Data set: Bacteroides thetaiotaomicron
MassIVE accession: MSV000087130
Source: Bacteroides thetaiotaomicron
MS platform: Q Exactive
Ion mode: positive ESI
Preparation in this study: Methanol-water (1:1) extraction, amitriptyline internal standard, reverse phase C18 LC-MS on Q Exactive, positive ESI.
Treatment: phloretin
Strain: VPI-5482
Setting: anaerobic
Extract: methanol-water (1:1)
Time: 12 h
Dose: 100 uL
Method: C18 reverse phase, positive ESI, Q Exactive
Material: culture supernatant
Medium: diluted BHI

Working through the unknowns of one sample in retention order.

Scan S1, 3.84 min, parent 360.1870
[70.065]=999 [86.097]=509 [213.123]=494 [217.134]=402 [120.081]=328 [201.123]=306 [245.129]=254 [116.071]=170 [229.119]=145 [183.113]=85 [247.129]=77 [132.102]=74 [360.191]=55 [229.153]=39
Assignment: Low-mass fragments fit 132.102 C6H14NO2+, 120.081 C8H10N+, 116.071 C5H10NO2+, 86.097 C5H12N+, 70.065 C4H8N+. Possible markers: 120.081 (phenylalanine immonium), 86.097 (leucine or isoleucine immonium), 70.065 (proline immonium).

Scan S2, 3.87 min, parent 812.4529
[70.065]=999 [C4H8N+] [183.149]=814 [C10H19N2O+] [72.081]=772 [C4H10N+] [217.119]=756 [C9H17N2O4+] [312.192]=613 [C15H26N3O4+] [211.144]=565 [C11H19N2O2+] [285.156]=420 [C12H21N4O4+] [158.093]=374 [C6H12N3O2+] [186.087]=358 [C7H12N3O3+] [318.166]=204 [C13H24N3O6+] [215.139]=155 [C10H19N2O3+] [226.119]=151 [C10H16N3O3+] [294.182]=145 [C15H24N3O3+] [86.097]=136 [C5H12N+] [528.303]=132 [199.108]=130 [C9H15N2O3+] [171.113]=107 [C8H15N2O2+] [268.130]=105 [C12H18N3O4+] [268.166]=80 [C13H22N3O3+] [141.066]=79 [C6H9N2O2+] [267.146]=64 [C12H19N4O3+] [55.055]=40
Assignment: Best ion formula, uncertain: C36H62N9O12+. Estimated probability 0.74.

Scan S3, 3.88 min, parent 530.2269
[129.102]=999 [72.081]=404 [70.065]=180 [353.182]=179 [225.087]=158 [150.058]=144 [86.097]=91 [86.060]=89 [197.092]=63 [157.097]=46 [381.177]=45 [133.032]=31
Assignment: Low-mass fragments fit 129.102 C6H13N2O+, 86.097 C5H12N+, 86.060 C4H8NO+, 72.081 C4H10N+, 70.065 C4H8N+. Possible markers: 70.065 (proline immonium).

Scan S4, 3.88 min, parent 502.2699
[129.102]=999 [C6H13N2O+] [116.071]=913 [C5H10NO2+] [120.081]=743 [C8H10N+] [387.203]=522 [C20H27N4O4+] [263.139]=506 [C14H19N2O3+] [84.081]=497 [C5H10N+] [240.134]=455 [C11H18N3O3+] [70.065]=452 [C4H8N+] [222.124]=411 [C11H16N3O2+] [102.055]=340 [C4H8NO2+] [369.192]=339 [C20H25N4O3+] [84.045]=303 [C4H6NO+] [86.097]=271 [C5H12N+] [197.129]=159 [C10H17N2O2+] [148.060]=158 [C5H10NO4+] [130.050]=140 [C5H8NO3+] [231.150]=135 [C14H19N2O+] [198.132]=124 [C11H20NS+] [359.208]=112 [C19H27N4O3+] [260.096]=107 [304.165]=102 [C16H22N3O3+] [259.092]=102 [C10H15N2O6+]
Assignment: Best ion formula, uncertain: C22H40N5O6S+. This ion alone may not settle the call. Estimated probability 0.59.

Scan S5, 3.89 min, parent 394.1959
[120.081]=999 [C8H10N+] [249.124]=406 [C13H17N2O3+] [277.119]=244 [C14H17N2O4+] [70.066]=147 [C4H8N+] [229.119]=131 [C10H17N2O4+] [186.091]=108 [C12H12NO+] [102.055]=95 [C4H8NO2+] [183.113]=91 [C9H15N2O2+] [86.097]=90 [C5H12N+] [72.081]=80 [C4H10N+] [116.071]=50 [C5H10NO2+] [118.086]=48 [C5H12NO2+] [136.076]=43 [C8H10NO+] [84.045]=39
Assignment: [M+H]+ of C19H27N3O6; a weak lead is Glu-Phe-Val, CC(C)C(NC(=O)C(Cc1ccccc1)NC(=O)C(N)CCC(=O)O)C(=O)O or something close to it. Estimated probability 0.52.
Chance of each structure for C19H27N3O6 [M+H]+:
- 0.24 Phe-Glu-Val, CC(C)C(NC(=O)C(CCC(=O)O)NC(=O)C(N)Cc1ccccc1)C(=O)O
- 0.08 Glu-Phe-Val, CC(C)C(NC(=O)C(Cc1ccccc1)NC(=O)C(N)CCC(=O)O)C(=O)O
- 0.68 none of these

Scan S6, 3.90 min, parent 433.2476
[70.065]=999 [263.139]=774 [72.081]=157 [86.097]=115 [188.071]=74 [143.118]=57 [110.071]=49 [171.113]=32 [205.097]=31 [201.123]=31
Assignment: Low-mass fragments fit 143.118 C7H15N2O+, 86.097 C5H12N+, 72.081 C4H10N+, 70.065 C4H8N+. Possible markers: 70.065 (proline immonium).

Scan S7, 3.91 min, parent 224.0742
[135.026]=999 [C8H7S+ (loss of C3H7NO2)] [120.081]=401 [C8H10N+] [224.074]=194 [C11H14NO2S+ precursor] [178.069]=72 [C10H12NS+ (loss of CH2O2)] [58.995]=44 [C2H3S+] [207.048]=42 [C11H11O2S+ (loss of NH3)] [76.022]=41 [C2H6NS+] [161.042]=39 [86.990]=35 [91.054]=31 [119.073]=31 [105.001]=30
Assignment: Tentatively 2-benzyl-1,3-thiazolidine-4-carboxylic acid, O=C(O)C1CSC(Cc2ccccc2)N1 (C11H13NO2S, [M+H]+). Estimated probability 0.68.
Chance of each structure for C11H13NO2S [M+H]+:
- 0.68 2-benzyl-1,3-thiazolidine-4-carboxylic acid, O=C(O)C1CSC(Cc2ccccc2)N1
- 0.04 2-(4-methylphenyl)-1,3-thiazolidine-4-carboxylic acid, Cc1ccc(C2NC(C(=O)O)CS2)cc1
- 0.28 none of these

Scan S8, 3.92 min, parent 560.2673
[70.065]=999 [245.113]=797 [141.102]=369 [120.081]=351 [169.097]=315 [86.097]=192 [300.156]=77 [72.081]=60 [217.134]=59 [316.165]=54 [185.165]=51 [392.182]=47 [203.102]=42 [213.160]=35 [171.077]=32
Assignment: Ranked ion formulas (unconfirmed): C21H42N3O14+ (score 0.09, explains 93%). Low-mass fragments fit 169.097 C8H13N2O2+, 141.102 C7H13N2O+, 120.081 C8H10N+, 86.097 C5H12N+, 72.081 C4H10N+, 70.065 C4H8N+. Possible markers: 120.081 (phenylalanine immonium), 86.097 (leucine or isoleucine immonium), 70.065 (proline immonium).

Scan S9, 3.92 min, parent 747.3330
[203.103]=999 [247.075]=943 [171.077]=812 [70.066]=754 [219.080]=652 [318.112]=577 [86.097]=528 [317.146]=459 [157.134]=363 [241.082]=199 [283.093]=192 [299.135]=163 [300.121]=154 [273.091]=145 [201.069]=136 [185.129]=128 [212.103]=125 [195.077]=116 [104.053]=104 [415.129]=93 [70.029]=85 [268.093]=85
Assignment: Low-mass fragments fit 171.077 C7H11N2O3+, 157.134 C8H17N2O+, 86.097 C5H12N+, 70.066 C4H8N+, 70.029 C3H4NO+. Possible markers: 86.097 (leucine or isoleucine immonium), 70.066 (proline immonium).

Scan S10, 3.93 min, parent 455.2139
[229.119]=999 [C10H17N2O4+] [70.065]=877 [C4H8N+] [102.055]=872 [C4H8NO2+] [183.113]=850 [C9H15N2O2+] [181.097]=544 [C9H13N2O2+] [84.045]=471 [C4H6NO+] [209.092]=434 [C10H13N2O3+] [72.081]=333 [C4H10N+] [118.086]=283 [C5H12NO2+] [338.135]=180 [C15H20N3O6+] [247.129]=65 [C10H19N2O5+] [211.108]=64 [C10H15N2O3+] [86.097]=52 [C5H12N+] [191.081]=42 [C10H11N2O2+] [155.118]=37
Assignment: Likely formula C20H30N4O8 ([M+H]+, ion C20H31N4O8+). Estimated probability 0.87.
Chance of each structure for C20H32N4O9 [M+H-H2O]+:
- 0.10 CC(C)C(NC(=O)C(CCC(=O)O)NC(=O)C1CCCN1C(=O)C(N)CCC(=O)O)C(=O)O (in silico)
- 0.90 none of these

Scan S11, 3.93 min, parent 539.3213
[127.087]=999 [C6H11N2O+] [70.065]=974 [C4H8N+] [155.082]=838 [C7H11N2O2+] [215.139]=623 [C10H19N2O3+] [272.161]=284 [C12H22N3O4+] [86.097]=265 [C5H12N+] [136.076]=144 [C8H10NO+] [183.149]=135 [C10H19N2O+] [250.155]=114 [C13H20N3O2+] [72.081]=86 [C4H10N+] [325.187]=80 [C15H25N4O4+] [539.319]=64 [C25H43N6O7+ precursor] [268.166]=58 [C13H22N3O3+] [212.103]=55 [C9H14N3O3+] [186.124]=46 [C8H16N3O2+] [297.192]=42 [C14H25N4O3+] [240.171]=40 [222.160]=31
Assignment: [M+H]+ of C25H42N6O7; a weak lead is CCC(C)C(NC(=O)C1CCCN1C(=O)CN)C(=O)NCC(=O)N1CCCC1C(=O)NC(C(=O)O)C(C)C or something close to it. Class: Polypeptides. Estimated probability 0.51.
Chance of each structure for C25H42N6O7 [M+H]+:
- 0.33 CCC(C)C(NC(=O)C1CCCN1C(=O)CN)C(=O)NCC(=O)N1CCCC1C(=O)NC(C(=O)O)C(C)C
- 0.05 CC(C)CC(NC(=O)C1CCCN1C(=O)CN)C(=O)NCC(=O)N1CCCC1C(=O)NC(C(=O)O)C(C)C (in silico)
- 0.62 none of these

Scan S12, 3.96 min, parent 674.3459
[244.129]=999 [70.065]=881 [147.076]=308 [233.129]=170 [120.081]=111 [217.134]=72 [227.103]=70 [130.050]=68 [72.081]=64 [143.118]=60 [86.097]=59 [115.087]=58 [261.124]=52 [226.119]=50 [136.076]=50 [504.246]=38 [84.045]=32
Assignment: Low-mass fragments fit 147.076 C5H11N2O3+, 143.118 C7H15N2O+, 130.050 C5H8NO3+, 120.081 C8H10N+, 115.087 C5H11N2O+, 86.097 C5H12N+, 72.081 C4H10N+, 70.065 C4H8N+. Possible markers: 70.065 (proline immonium).

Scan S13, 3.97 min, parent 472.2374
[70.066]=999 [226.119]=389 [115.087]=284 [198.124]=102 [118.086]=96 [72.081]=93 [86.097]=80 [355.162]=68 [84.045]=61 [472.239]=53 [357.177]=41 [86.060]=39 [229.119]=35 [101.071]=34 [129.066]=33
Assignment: Low-mass fragments fit 118.086 C5H12NO2+, 115.087 C5H11N2O+, 86.097 C5H12N+, 84.045 C4H6NO+, 72.081 C4H10N+, 70.066 C4H8N+. Possible markers: 70.066 (proline immonium).

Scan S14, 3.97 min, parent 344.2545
[86.097]=999 [C5H12N+] [185.165]=803 [C10H21N2O+] [72.081]=524 [C4H10N+] [213.160]=326 [C11H21N2O2+] [245.186]=69 [C12H25N2O3+ (loss of C5H9NO)] [132.102]=44 [C6H14NO2+] [231.172]=43
Assignment: [M+H]+ of C17H33N3O4; a weak lead is Val-Leu-Ile, CCC(C)C(NC(=O)C(CC(C)C)NC(=O)C(N)C(C)C)C(=O)O or something close to it. Class: Polypeptides. Estimated probability 0.52.
Chance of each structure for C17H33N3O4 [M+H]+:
- 0.06 Val-Ile-Ile, CCC(C)C(NC(=O)C(NC(=O)C(N)C(C)C)C(C)CC)C(=O)O
- 0.04 Val-Ile-Leu, CCC(C)C(NC(=O)C(N)C(C)C)C(=O)NC(CC(C)C)C(=O)O
- 0.03 Val-Leu-Ile, CCC(C)C(NC(=O)C(CC(C)C)NC(=O)C(N)C(C)C)C(=O)O
- 0.87 none of these

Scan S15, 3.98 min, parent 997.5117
[110.071]=999 [C5H8N3+] [70.065]=583 [C4H8N+] [191.082]=562 [C10H11N2O2+] [314.171]=393 [C14H24N3O5+] [217.119]=391 [C9H17N2O4+] [155.093]=371 [C6H11N4O+] [363.178]=364 [346.151]=355 [266.125]=244 [C11H16N5O3+] [181.097]=192 [C9H13N2O2+] [474.211]=152 [C21H28N7O6+] [209.092]=112 [C10H13N2O3+] [249.098]=88 [C11H13N4O3+] [84.045]=73 [C4H6NO+] [101.071]=61 [C4H9N2O+] [302.161]=59 [C15H20N5O2+] [183.149]=58 [C10H19N2O+] [446.214]=58 [318.156]=56 [C15H20N5O3+] [163.087]=55 [C9H11N2O+] [126.055]=49 [C6H8NO2+] [211.144]=48 [C11H19N2O2+]
Assignment: Best ion formula, uncertain: C46H69N12O13+. Estimated probability 0.76.

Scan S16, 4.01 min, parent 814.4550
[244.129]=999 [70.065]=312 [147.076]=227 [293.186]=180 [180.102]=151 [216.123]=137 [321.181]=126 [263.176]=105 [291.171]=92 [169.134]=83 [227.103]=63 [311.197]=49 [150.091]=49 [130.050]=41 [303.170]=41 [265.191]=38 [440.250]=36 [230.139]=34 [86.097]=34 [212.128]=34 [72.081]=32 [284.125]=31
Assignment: Low-mass fragments fit 169.134 C9H17N2O+, 147.076 C5H11N2O3+, 70.065 C4H8N+. Possible markers: 70.065 (proline immonium).

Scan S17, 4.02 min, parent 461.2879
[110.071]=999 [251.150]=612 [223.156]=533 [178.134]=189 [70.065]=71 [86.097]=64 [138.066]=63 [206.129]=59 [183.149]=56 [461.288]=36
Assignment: Ranked ion formulas (unconfirmed): C23H37N6O4+ (score 0.35, explains 100%). Low-mass fragments fit 138.066 C6H8N3O+, 110.071 C5H8N3+, 86.097 C5H12N+, 70.065 C4H8N+. Possible markers: 110.071 (histidine immonium).

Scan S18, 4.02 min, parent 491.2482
[70.065]=999 [C4H8N+] [263.139]=907 [C14H19N2O3+] [72.081]=200 [C4H10N+] [201.123]=103 [C9H17N2O3+] [229.119]=54 [C10H17N2O4+] [166.086]=41 [C9H12NO2+] [102.055]=40 [C4H8NO2+] [279.134]=38
Assignment: Likely formula C24H34N4O7 ([M+H]+, ion C24H35N4O7+). A better scan would help confirm this. Estimated probability 0.76.
Chance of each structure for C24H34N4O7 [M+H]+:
- 0.12 CC(C)C(NC(=O)C(N)CCC(=O)O)C(=O)N1CCCC1C(=O)NC(Cc1ccccc1)C(=O)O (in silico)
- 0.07 CCC(C)C(NC(=O)C(N)CC(=O)O)C(=O)N1CCCC1C(=O)NC(Cc1ccccc1)C(=O)O
- 0.81 none of these

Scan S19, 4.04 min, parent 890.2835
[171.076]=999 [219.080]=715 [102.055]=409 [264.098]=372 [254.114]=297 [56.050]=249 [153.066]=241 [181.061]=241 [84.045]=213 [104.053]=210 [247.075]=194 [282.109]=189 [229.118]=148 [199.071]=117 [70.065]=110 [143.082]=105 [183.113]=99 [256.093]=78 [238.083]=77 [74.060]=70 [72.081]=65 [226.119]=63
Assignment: Low-mass fragments fit 171.076 C7H11N2O3+, 153.066 C7H9N2O2+, 143.082 C6H11N2O2+, 102.055 C4H8NO2+, 84.045 C4H6NO+, 74.060 C3H8NO+, 72.081 C4H10N+, 70.065 C4H8N+, 56.050 C3H6N+. Possible markers: 84.045 (glutamate or glutamine fragment).

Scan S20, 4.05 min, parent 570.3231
[70.065]=999 [C4H8N+] [155.082]=626 [C7H11N2O2+] [86.097]=486 [C5H12N+] [127.087]=327 [C6H11N2O+] [212.103]=311 [C9H14N3O3+] [244.129]=303 [C10H18N3O4+] [297.192]=279 [C14H25N4O3+] [343.198]=273 [C15H27N4O5+] [143.118]=268 [C7H15N2O+] [171.113]=125 [C8H15N2O2+] [325.188]=125 [C15H25N4O4+] [147.076]=121 [C5H11N2O3+] [400.220]=102 [C17H30N5O6+] [172.108]=92 [C7H14N3O2+] [279.182]=82 [C14H23N4O2+] [268.165]=82 [C13H22N3O3+] [189.124]=74 [C8H17N2O3+] [183.149]=67 [C10H19N2O+] [229.130]=62 [C9H17N4O3+] [382.210]=61 [195.149]=55 [C11H19N2O+] [129.102]=55 [C6H13N2O+]
Assignment: Best ion formula, uncertain: C25H44N7O8+. Estimated probability 0.53.

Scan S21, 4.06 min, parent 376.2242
[116.071]=999 [C5H10NO2+] [120.081]=826 [C8H10N+] [86.097]=765 [C5H12N+] [233.165]=504 [C14H21N2O+] [70.065]=243 [C4H8N+] [199.181]=159 [C11H23N2O+] [261.160]=143 [C15H21N2O2+] [227.176]=53 [C12H23N2O2+] [167.082]=47 [C8H11N2O2+]
Assignment: [M+H]+ of C20H29N3O4; a weak lead is Leu-Phe-Pro, CC(C)CC(N)C(=O)NC(Cc1ccccc1)C(=O)N1CCCC1C(=O)O or something close to it. Class: Carboxylic acids and derivatives. Estimated probability 0.52.
Chance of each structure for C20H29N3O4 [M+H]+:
- 0.25 Leu-Phe-Pro, CC(C)CC(N)C(=O)NC(Cc1ccccc1)C(=O)N1CCCC1C(=O)O
- 0.09 Ile-Phe-Pro, CCC(C)C(N)C(=O)NC(Cc1ccccc1)C(=O)N1CCCC1C(=O)O
- 0.04 Phe-Leu-Pro, CC(C)CC(NC(=O)C(N)Cc1ccccc1)C(=O)N1CCCC1C(=O)O
- 0.04 Phe-Ile-Pro, CCC(C)C(NC(=O)C(N)Cc1ccccc1)C(=O)N1CCCC1C(=O)O
- 0.58 none of these

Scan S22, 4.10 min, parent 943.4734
[284.124]=999 [C12H18N3O5+] [70.065]=678 [C4H8N+] [155.082]=674 [C7H11N2O2+] [186.124]=283 [C8H16N3O2+] [72.081]=249 [C4H10N+] [127.087]=186 [C6H11N2O+] [397.209]=178 [86.097]=157 [C5H12N+] [256.129]=156 [C11H18N3O4+] [369.214]=122 [102.055]=83 [C4H8NO2+] [197.129]=82 [C10H17N2O2+] [141.102]=69 [C7H13N2O+] [185.165]=66 [C10H21N2O+] [217.082]=65 [C8H13N2O5+] [214.119]=62 [C9H16N3O3+] [187.072]=61 [C7H11N2O4+] [169.097]=58 [C8H13N2O2+] [243.134]=58 [C11H19N2O4+] [300.156]=55 [229.118]=44 [C10H17N2O4+] [215.139]=42 [C10H19N2O3+]
Assignment: Best ion formula, uncertain: C40H67N10O16+. Estimated probability 0.74.
